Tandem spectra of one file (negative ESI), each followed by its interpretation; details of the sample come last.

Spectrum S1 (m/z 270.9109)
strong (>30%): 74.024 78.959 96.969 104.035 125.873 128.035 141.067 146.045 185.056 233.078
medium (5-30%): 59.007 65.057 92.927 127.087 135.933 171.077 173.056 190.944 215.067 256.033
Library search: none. No confident formula. Neutral losses: HPO3 to 190.944. RT = 47 s CE 35.

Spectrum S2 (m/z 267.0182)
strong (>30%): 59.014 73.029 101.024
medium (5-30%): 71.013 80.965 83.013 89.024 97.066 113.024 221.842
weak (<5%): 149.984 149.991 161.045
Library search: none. Formula candidates: C8H11O8S-, score 0.97. The first would be C8H12O8S as [M-H]-. Assuming C8H11O8S-: main product ions: 113.024 C5H5O3-, 101.024 C4H5O3-, 97.066 C6H9O-, 89.024 C3H5O3-, 83.013 C4H3O2-, 80.965 HO3S-, 73.029 C3H5O2-, 71.013 C3H3O2-, 59.014 C2H3O2-. The spectrum may be mixed. RT = 72 s CE 35.

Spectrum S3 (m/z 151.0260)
strong (>30%): 108.020 [C4H2N3O- (loss of HNCO)] 151.026 [C5H3N4O2- (precursor)]
medium (5-30%): 61.082 76.061
Ion formula probably C5H3N4O2-. RT = 132 s CE 35.

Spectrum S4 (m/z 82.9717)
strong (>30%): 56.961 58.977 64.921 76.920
Likely inorganic or metal-containing ion. RT = 318 s CE 35.

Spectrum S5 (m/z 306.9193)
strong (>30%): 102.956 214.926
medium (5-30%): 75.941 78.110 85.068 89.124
Likely inorganic or metal-containing ion. RT = 405 s CE 35.

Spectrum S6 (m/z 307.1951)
strong (>30%): 96.960 [HO4S-] 307.194 [C15H31O4S- (precursor)]
weak (<5%): 126.915 266.986
Ion formula probably C15H31O4S-. Likely class: Organic sulfuric acids and derivatives. RT = 682 s CE 35.
Ranked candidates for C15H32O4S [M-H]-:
- pentadecyl hydrogen sulfate, CCCCCCCCCCCCCCCOS(=O)(=O)O: 30%
- not listed: 70%

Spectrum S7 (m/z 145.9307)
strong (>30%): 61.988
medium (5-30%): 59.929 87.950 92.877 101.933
Likely inorganic or metal-containing ion. RT = 750 s CE 35.

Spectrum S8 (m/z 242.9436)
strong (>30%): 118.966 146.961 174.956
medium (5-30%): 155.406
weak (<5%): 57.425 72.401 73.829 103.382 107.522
Likely inorganic or metal-containing ion. This scan alone may not settle the call. RT = 763 s CE 35.

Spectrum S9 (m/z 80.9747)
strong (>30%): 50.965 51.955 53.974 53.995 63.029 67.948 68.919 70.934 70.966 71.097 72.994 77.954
Likely inorganic or metal-containing ion. RT = 832 s CE 35.

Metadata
Source: Vibrio cholerae
Mass spectrometer: Thermo Fusion Orbitrap
Material: bacterial cells
Strain: N16961 background
Method: rp neg
Sample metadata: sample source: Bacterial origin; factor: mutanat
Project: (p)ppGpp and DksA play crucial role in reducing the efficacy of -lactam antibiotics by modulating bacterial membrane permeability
